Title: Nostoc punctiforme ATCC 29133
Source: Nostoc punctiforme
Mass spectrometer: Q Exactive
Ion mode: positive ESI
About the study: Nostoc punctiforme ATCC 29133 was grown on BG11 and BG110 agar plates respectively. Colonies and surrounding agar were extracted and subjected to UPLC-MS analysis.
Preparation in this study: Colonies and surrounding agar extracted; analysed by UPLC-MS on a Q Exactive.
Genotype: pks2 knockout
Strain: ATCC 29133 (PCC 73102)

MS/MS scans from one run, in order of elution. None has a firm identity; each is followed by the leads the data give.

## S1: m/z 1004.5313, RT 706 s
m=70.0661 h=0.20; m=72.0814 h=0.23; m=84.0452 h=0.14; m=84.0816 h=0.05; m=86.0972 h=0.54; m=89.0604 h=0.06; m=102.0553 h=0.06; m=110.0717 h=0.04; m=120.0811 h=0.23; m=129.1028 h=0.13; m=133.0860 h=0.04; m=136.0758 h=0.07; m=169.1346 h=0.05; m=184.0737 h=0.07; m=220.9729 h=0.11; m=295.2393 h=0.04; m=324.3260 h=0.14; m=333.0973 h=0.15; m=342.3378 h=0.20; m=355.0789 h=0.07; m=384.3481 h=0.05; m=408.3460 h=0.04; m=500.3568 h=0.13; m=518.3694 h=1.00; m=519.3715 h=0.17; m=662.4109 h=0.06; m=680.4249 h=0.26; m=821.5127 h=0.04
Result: Small ions: 102.0553 C4H8NO2+, 89.0604 C4H9O2+, 86.0972 C5H12N+, 84.0452 C4H6NO+, 72.0814 C4H10N+.

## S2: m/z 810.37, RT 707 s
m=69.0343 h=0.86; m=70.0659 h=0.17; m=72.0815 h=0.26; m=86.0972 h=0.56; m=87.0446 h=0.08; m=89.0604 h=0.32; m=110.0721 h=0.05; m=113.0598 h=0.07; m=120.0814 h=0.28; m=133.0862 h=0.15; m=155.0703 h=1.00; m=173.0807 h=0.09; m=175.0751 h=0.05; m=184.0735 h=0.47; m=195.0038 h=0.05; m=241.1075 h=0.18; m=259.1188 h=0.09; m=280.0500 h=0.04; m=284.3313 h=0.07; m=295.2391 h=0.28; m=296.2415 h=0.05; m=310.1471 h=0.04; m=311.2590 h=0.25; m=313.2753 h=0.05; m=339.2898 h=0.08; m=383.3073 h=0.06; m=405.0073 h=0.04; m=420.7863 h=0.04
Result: Small ions: 133.0862 C6H13O3+, 89.0604 C4H9O2+, 87.0446 C4H7O2+, 86.0972 C5H12N+, 72.0815 C4H10N+, 70.0659 C4H8N+, 69.0343 C4H5O+. Possible markers: 133.0862 (polyethylene glycol unit), 89.0604 (polyethylene glycol unit), 70.0659 (proline immonium).

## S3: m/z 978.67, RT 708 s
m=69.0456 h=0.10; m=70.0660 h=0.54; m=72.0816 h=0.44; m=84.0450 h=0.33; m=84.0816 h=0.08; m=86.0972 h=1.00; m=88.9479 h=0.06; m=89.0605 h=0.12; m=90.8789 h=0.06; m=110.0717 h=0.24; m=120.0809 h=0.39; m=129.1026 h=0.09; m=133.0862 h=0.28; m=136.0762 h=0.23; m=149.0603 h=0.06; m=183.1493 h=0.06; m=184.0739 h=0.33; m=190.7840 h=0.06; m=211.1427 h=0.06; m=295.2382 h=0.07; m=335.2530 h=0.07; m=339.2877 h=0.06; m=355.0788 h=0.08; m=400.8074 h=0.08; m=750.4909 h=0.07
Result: Small ions: 136.0762 C8H10NO+, 133.0862 C6H13O3+, 110.0717 C5H8N3+, 89.0605 C4H9O2+, 86.0972 C5H12N+, 84.0816 C5H10N+, 84.0450 C4H6NO+, 72.0816 C4H10N+, 70.0660 C4H8N+, 69.0456 C3H5N2+. Possible markers: 136.0762 (tyrosine immonium), 133.0862 (polyethylene glycol unit), 110.0717 (histidine immonium).

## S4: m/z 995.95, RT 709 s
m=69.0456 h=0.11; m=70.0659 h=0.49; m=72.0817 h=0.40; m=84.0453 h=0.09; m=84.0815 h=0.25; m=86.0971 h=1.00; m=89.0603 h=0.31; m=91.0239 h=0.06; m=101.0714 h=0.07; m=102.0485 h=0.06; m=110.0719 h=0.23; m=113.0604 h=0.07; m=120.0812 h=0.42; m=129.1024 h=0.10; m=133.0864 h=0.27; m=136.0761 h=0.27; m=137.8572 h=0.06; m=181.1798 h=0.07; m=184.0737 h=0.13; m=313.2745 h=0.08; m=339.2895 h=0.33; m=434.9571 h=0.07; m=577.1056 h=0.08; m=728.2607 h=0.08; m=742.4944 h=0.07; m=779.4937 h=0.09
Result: Small ions: 136.0761 C8H10NO+, 133.0864 C6H13O3+, 113.0604 C6H9O2+, 101.0714 C4H9N2O+, 89.0603 C4H9O2+, 86.0971 C5H12N+, 84.0815 C5H10N+, 84.0453 C4H6NO+, 72.0817 C4H10N+, 70.0659 C4H8N+, 69.0456 C3H5N2+. Possible markers: 136.0761 (tyrosine immonium), 133.0864 (polyethylene glycol unit), 89.0603 (polyethylene glycol unit).

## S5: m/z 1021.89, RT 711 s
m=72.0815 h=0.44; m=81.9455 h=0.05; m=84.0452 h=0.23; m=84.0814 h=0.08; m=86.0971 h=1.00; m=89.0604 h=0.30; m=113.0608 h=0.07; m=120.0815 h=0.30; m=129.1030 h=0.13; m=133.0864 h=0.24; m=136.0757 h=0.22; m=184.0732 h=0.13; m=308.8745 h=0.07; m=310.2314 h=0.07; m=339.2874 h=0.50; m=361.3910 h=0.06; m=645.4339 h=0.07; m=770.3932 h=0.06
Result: Small ions: 133.0864 C6H13O3+, 89.0604 C4H9O2+, 86.0971 C5H12N+, 84.0814 C5H10N+, 84.0452 C4H6NO+, 72.0815 C4H10N+. Possible markers: 133.0864 (polyethylene glycol unit), 89.0604 (polyethylene glycol unit), 84.0452 (glutamate or glutamine fragment).

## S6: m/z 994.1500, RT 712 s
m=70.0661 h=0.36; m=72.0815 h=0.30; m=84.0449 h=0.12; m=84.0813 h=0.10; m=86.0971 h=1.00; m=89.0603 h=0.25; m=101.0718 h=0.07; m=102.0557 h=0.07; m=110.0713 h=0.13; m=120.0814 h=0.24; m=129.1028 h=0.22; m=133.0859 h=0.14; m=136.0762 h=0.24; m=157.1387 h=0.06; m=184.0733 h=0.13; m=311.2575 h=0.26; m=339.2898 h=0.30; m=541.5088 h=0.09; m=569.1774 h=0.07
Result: Small ions: 136.0762 C8H10NO+, 110.0713 C5H8N3+, 102.0557 C4H8NO2+, 101.0718 C4H9N2O+, 89.0603 C4H9O2+, 86.0971 C5H12N+, 84.0813 C5H10N+, 84.0449 C4H6NO+, 72.0815 C4H10N+, 70.0661 C4H8N+. Possible markers: 136.0762 (tyrosine immonium), 89.0603 (polyethylene glycol unit), 70.0661 (proline immonium).

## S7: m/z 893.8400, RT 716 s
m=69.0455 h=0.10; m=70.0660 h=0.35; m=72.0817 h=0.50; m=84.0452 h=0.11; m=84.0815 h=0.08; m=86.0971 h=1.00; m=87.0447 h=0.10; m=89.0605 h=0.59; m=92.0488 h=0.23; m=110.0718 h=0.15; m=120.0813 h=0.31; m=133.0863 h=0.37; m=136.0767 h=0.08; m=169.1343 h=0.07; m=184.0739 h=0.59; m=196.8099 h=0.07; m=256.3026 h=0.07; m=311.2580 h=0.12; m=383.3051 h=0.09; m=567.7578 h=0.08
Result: Small ions: 169.1343 C9H17N2O+, 136.0767 C8H10NO+, 133.0863 C6H13O3+, 89.0605 C4H9O2+, 87.0447 C4H7O2+, 86.0971 C5H12N+, 84.0815 C5H10N+, 84.0452 C4H6NO+, 70.0660 C4H8N+, 69.0455 C3H5N2+. Possible markers: 133.0863 (polyethylene glycol unit), 89.0605 (polyethylene glycol unit), 70.0660 (proline immonium).

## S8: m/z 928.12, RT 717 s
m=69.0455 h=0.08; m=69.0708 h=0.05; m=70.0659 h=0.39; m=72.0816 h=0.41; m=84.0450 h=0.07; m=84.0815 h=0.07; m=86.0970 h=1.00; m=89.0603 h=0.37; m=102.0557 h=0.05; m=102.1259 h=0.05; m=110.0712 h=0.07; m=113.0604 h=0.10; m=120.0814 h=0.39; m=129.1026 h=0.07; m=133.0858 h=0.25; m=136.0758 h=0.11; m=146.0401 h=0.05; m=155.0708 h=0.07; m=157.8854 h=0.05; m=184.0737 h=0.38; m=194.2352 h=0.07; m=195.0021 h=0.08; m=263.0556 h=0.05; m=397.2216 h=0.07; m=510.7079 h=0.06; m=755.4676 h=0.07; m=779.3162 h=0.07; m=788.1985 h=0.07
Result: Small ions: 155.0708 C8H11O3+, 113.0604 C6H9O2+, 110.0712 C5H8N3+, 102.0557 C4H8NO2+, 89.0603 C4H9O2+, 86.0970 C5H12N+, 84.0815 C5H10N+, 84.0450 C4H6NO+, 72.0816 C4H10N+, 70.0659 C4H8N+, 69.0455 C3H5N2+. Possible markers: 89.0603 (polyethylene glycol unit), 70.0659 (proline immonium).

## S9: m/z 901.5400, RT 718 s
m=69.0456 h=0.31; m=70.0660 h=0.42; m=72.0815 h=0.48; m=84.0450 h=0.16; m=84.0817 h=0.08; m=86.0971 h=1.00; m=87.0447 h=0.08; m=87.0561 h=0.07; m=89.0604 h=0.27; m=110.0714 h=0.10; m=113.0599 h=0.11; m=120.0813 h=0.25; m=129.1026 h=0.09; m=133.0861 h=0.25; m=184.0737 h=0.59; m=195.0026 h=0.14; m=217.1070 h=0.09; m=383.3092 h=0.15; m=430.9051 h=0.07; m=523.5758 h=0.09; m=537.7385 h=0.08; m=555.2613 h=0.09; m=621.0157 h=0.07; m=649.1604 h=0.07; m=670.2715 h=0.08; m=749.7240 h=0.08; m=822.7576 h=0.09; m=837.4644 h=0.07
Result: Small ions: 133.0861 C6H13O3+, 113.0599 C6H9O2+, 110.0714 C5H8N3+, 89.0604 C4H9O2+, 87.0561 C3H7N2O+, 87.0447 C4H7O2+, 86.0971 C5H12N+, 84.0817 C5H10N+, 84.0450 C4H6NO+, 72.0815 C4H10N+, 70.0660 C4H8N+, 69.0456 C3H5N2+. Possible markers: 133.0861 (polyethylene glycol unit), 89.0604 (polyethylene glycol unit), 84.0450 (glutamate or glutamine fragment).

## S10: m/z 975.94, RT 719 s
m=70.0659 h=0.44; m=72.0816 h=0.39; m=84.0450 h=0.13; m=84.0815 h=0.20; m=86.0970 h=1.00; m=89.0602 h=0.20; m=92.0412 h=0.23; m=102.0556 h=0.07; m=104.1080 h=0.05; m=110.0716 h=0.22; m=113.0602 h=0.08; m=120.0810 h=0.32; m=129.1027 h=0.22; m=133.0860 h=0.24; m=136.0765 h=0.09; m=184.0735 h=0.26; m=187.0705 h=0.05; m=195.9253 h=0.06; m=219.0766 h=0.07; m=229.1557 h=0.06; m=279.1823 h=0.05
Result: Small ions: 136.0765 C8H10NO+, 113.0602 C6H9O2+, 110.0716 C5H8N3+, 102.0556 C4H8NO2+, 89.0602 C4H9O2+, 86.0970 C5H12N+, 84.0815 C5H10N+, 84.0450 C4H6NO+, 72.0816 C4H10N+, 70.0659 C4H8N+. Possible markers: 110.0716 (histidine immonium), 89.0602 (polyethylene glycol unit), 84.0815 (lysine or pipecolate immonium).

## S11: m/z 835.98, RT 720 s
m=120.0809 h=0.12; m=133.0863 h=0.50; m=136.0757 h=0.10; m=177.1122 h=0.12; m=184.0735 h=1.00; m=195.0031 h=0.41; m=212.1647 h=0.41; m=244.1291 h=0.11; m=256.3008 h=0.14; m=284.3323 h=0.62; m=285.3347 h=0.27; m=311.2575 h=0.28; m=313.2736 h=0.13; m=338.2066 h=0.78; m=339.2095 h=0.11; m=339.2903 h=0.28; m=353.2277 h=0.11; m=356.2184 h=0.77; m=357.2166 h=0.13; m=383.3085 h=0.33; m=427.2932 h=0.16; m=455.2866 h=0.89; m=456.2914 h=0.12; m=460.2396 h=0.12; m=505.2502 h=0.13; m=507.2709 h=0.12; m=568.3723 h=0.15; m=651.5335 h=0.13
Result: Small ions: 133.0863 C6H13O3+. Possible markers: 133.0863 (polyethylene glycol unit).

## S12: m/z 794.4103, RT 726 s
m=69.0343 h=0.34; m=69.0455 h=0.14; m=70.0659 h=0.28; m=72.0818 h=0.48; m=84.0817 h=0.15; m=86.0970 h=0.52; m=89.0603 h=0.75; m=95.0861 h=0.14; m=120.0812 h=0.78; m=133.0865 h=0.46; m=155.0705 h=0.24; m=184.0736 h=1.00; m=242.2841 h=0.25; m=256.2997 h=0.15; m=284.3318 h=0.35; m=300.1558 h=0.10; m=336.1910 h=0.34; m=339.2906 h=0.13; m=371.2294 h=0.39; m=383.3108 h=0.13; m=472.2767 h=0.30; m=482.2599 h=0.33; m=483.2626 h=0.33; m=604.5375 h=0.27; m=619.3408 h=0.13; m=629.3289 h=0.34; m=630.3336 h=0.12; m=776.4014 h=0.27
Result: Small ions: 133.0865 C6H13O3+, 95.0861 C7H11+, 89.0603 C4H9O2+, 86.0970 C5H12N+, 84.0817 C5H10N+, 70.0659 C4H8N+, 69.0455 C3H5N2+, 69.0343 C4H5O+. Possible markers: 133.0865 (polyethylene glycol unit), 89.0603 (polyethylene glycol unit), 70.0659 (proline immonium).

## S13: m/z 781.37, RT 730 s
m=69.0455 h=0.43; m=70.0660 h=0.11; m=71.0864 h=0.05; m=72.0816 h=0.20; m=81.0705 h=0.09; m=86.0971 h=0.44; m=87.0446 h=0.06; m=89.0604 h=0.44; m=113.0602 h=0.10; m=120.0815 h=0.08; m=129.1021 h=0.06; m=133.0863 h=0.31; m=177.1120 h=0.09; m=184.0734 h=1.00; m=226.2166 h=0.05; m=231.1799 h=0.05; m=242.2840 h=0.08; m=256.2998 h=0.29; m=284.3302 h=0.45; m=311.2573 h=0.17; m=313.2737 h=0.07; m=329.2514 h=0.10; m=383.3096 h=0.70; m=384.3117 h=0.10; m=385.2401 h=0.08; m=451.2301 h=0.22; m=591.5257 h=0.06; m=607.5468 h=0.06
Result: Small ions: 133.0863 C6H13O3+, 113.0602 C6H9O2+, 89.0604 C4H9O2+, 87.0446 C4H7O2+, 86.0971 C5H12N+, 81.0705 C6H9+, 72.0816 C4H10N+, 71.0864 C5H11+, 70.0660 C4H8N+, 69.0455 C3H5N2+. Possible markers: 133.0863 (polyethylene glycol unit), 89.0604 (polyethylene glycol unit).

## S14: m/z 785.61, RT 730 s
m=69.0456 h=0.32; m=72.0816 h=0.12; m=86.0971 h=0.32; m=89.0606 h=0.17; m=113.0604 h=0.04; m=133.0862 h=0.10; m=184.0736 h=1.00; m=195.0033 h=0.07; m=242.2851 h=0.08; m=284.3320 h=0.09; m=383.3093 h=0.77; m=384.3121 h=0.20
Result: Small ions: 133.0862 C6H13O3+, 89.0606 C4H9O2+, 86.0971 C5H12N+, 72.0816 C4H10N+, 69.0456 C3H5N2+. Possible markers: 89.0606 (polyethylene glycol unit).

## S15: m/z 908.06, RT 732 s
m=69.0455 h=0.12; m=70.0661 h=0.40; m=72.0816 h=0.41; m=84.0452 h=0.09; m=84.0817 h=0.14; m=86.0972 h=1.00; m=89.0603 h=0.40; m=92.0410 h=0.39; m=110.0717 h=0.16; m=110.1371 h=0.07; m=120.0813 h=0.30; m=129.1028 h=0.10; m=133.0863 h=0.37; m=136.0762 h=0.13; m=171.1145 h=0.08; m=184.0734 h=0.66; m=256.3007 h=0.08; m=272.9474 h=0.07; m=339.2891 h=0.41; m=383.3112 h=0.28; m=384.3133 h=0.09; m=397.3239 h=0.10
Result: Small ions: 136.0762 C8H10NO+, 133.0863 C6H13O3+, 110.0717 C5H8N3+, 89.0603 C4H9O2+, 86.0972 C5H12N+, 84.0817 C5H10N+, 84.0452 C4H6NO+, 72.0816 C4H10N+, 70.0661 C4H8N+, 69.0455 C3H5N2+. Possible markers: 133.0863 (polyethylene glycol unit), 110.0717 (histidine immonium), 89.0603 (polyethylene glycol unit).

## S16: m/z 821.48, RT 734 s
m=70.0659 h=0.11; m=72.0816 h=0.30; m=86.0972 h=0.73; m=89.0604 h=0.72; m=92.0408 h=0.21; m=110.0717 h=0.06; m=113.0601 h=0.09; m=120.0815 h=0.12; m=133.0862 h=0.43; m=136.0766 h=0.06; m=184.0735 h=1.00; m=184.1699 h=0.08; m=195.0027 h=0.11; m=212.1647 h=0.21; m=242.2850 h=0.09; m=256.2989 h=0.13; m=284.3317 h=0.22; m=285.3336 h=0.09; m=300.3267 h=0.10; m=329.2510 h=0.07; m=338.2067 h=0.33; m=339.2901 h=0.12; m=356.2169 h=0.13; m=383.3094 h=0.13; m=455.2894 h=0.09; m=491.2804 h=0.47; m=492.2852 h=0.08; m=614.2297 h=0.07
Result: Small ions: 136.0766 C8H10NO+, 133.0862 C6H13O3+, 113.0601 C6H9O2+, 110.0717 C5H8N3+, 89.0604 C4H9O2+, 86.0972 C5H12N+, 72.0816 C4H10N+, 70.0659 C4H8N+. Possible markers: 133.0862 (polyethylene glycol unit), 89.0604 (polyethylene glycol unit).

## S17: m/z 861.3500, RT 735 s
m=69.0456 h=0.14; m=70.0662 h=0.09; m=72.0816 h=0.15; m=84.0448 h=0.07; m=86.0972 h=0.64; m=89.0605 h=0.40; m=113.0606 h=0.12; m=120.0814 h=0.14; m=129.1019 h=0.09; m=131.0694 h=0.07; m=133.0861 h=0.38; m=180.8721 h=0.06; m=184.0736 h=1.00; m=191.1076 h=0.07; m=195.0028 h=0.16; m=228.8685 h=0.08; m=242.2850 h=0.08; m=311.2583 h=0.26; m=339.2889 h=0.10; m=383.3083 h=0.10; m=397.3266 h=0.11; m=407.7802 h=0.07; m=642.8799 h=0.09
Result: Small ions: 113.0606 C6H9O2+, 89.0605 C4H9O2+, 86.0972 C5H12N+, 84.0448 C4H6NO+, 72.0816 C4H10N+, 69.0456 C3H5N2+. Possible markers: 89.0605 (polyethylene glycol unit).

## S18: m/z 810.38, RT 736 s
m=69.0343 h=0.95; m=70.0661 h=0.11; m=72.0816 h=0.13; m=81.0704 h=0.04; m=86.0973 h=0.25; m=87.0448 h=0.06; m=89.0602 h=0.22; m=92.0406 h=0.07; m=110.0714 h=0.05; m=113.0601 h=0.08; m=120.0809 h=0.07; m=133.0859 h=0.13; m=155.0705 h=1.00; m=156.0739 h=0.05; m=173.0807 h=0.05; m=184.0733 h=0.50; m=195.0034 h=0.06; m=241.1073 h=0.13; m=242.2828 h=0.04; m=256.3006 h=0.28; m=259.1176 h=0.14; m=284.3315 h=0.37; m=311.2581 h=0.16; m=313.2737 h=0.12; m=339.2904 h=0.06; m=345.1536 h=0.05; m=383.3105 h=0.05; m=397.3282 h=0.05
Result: Small ions: 155.0705 C8H11O3+, 113.0601 C6H9O2+, 110.0714 C5H8N3+, 89.0602 C4H9O2+, 87.0448 C4H7O2+, 86.0973 C5H12N+, 72.0816 C4H10N+, 69.0343 C4H5O+. Possible markers: 89.0602 (polyethylene glycol unit).

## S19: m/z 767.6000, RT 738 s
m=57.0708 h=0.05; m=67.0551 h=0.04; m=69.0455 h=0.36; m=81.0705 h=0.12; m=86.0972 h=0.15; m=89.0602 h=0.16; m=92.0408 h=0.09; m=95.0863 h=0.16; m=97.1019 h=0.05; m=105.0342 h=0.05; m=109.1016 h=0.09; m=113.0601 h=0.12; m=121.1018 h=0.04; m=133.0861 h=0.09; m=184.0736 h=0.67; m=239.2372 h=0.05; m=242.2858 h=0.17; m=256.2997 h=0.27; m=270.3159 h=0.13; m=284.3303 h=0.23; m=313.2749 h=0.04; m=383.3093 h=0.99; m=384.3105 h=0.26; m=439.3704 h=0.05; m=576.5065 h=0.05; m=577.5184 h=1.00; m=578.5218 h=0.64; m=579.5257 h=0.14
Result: Small ions: 133.0861 C6H13O3+, 113.0601 C6H9O2+, 109.1016 C8H13+, 95.0863 C7H11+, 89.0602 C4H9O2+, 86.0972 C5H12N+, 81.0705 C6H9+, 69.0455 C3H5N2+, 57.0708 C4H9+. Possible markers: 89.0602 (polyethylene glycol unit).
